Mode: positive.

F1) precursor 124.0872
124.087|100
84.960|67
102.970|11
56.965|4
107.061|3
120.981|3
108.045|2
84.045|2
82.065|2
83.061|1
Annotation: Best ion formula, uncertain: C6H10N3+. This spectrum alone may not be enough to confirm it. RT 55 s.

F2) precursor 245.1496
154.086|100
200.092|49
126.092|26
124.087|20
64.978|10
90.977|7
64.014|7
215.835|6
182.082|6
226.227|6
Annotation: Best ion formula, uncertain: C11H21N2O4+. This spectrum alone may not be enough to confirm it. Confidence 0.80. RT 113 s.
Fragment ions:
126.092 C7H12NO+
154.086 C8H12NO2+ (C3H9NO2 lost)
182.082 C9H12NO3+ (C2H9NO lost)
200.092 C9H14NO4+ (C2H7N lost)

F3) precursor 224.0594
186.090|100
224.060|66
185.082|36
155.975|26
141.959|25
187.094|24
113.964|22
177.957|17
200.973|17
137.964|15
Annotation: No annotation. RT 152 s.

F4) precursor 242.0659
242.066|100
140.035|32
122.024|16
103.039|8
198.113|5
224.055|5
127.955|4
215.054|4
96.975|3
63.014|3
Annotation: C10H12NO6+; most likely C10H11NO6 as [M+H]+. No structure assigned. Confidence 0.90. RT 153 s.
Fragment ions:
103.039 C4H7O3+
122.024 C6H4NO2+
140.035 C6H6NO3+
224.055 C10H10NO5+ (H2O lost)
242.066 C10H12NO6+ (precursor)

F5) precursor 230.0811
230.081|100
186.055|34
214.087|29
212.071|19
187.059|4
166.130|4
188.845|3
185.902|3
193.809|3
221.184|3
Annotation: The ion is C13H12NO3+. This scan alone may not settle the call. Confidence 0.98. RT 164 s.
Fragment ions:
186.055 C11H8NO2+ (C2H4O lost)
212.071 C13H10NO2+ (H2O lost)
230.081 C13H12NO3+ (precursor)

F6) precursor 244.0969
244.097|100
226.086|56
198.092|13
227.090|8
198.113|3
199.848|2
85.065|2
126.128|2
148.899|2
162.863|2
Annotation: Mass differences fit H2O to 226.086, CH2O2 to 198.092. Ranked ion formulas (unconfirmed): C14H14NO3+ (score 0.97, explains 47%). If right, neutral C14H13NO3, [M+H]+. Under C14H14NO3+: fragment formulas: 226.086 C14H12NO2+, 198.092 C13H12NO+. RT 166 s.

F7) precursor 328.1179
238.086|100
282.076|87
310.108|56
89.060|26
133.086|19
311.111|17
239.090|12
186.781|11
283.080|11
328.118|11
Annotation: C18H18NO5+; most likely C18H17NO5 as [M+H]+. No structure assigned. Confidence 0.75. RT 195 s.
Fragment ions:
238.086 C15H12NO2+ (C3H6O3 lost)
282.076 C16H12NO4+ (C2H6O lost)
310.108 C18H16NO4+ (H2O lost)
328.118 C18H18NO5+ (precursor)

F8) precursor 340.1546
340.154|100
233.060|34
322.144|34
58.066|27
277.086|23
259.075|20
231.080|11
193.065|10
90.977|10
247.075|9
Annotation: C20H22NO4+; most likely C20H21NO4 as [M+H]+. No structure assigned. Confidence 0.92. RT 219 s.
Fragment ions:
58.066 C3H8N+
193.065 C14H9O+
231.080 C17H11O+
247.075 C17H11O2+ (C3H11NO2 lost)
259.075 C18H11O2+ (C2H11NO2 lost)
277.086 C18H13O3+ (C2H9NO lost)
322.144 C20H20NO3+ (H2O lost)
340.154 C20H22NO4+ (precursor)

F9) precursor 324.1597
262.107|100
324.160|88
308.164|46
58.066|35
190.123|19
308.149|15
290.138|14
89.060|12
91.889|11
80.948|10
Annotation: The ion is C20H22NO3+. This scan alone may not settle the call. RT 223 s.

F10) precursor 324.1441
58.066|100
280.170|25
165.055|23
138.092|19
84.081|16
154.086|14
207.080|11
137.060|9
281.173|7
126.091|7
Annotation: Ranked ion formulas (unconfirmed): C16H22NO6+ (score 0.86, explains 64%). Under C16H22NO6+: main product ions: 207.080 C15H11O+, 165.055 C9H9O3+, 154.086 C8H12NO2+, 137.060 C8H9O2+. RT 229 s.

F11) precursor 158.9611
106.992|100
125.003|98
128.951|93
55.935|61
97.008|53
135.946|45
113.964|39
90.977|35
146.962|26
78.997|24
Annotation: Reads as inorganic or metal-containing ion. Confidence 0.80. RT 233 s.

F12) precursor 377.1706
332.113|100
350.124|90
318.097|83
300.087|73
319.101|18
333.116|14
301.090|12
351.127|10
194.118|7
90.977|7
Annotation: Mass differences fit C2H7N to 332.113, C3H9N to 318.097. RT 237 s.

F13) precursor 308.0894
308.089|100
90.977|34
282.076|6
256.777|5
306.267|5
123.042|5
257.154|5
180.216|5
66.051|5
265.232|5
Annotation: The ion is C16H15NNaO4+. Another ion of the same compound would help confirm this. RT 325 s.

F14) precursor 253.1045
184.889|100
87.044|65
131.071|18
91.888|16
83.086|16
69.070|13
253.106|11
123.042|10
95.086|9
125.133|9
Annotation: Best ion formula, uncertain: C11H18NaO5+. This spectrum alone may not be enough to confirm it. Confidence 0.66. RT 398 s.
Fragment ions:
69.070 C5H9+
83.086 C6H11+
87.044 C4H7O2+
95.086 C7H11+
123.042 C5H8NaO2+
125.133 C9H17+
131.071 C6H11O3+
253.106 C11H18NaO5+ (precursor)

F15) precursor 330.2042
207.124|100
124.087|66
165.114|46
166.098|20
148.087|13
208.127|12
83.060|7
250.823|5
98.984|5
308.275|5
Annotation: Fragments with one fitting formula: 166.098 C8H12N3O+, 165.114 C8H13N4+, 124.087 C6H10N3+, 83.060 C4H7N2+. RT 520 s.

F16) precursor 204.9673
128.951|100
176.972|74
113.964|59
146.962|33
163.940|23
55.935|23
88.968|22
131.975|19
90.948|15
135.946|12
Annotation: Reads as inorganic or metal-containing ion. Confidence 0.80. RT 540 s.

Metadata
Instrument: Q Exactive
Study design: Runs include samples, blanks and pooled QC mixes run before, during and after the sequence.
Run type: pooled QC
Method: middle of sequence
Data set: Laboratory UC Berkeley Metabolomics
